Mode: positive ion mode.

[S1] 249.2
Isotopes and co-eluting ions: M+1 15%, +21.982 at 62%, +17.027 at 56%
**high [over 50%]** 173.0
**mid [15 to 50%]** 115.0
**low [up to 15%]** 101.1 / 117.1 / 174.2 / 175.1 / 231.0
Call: Ion formula probably C13H29O4+. The call may need more than this one scan. Retention 5.1 min. CE 35.

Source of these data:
Acquired on: LTQ-FT (Thermo Fisher Scientific)
Sample metadata: a blank or control run
Study: Lotus japonicus flower metabolite analysis
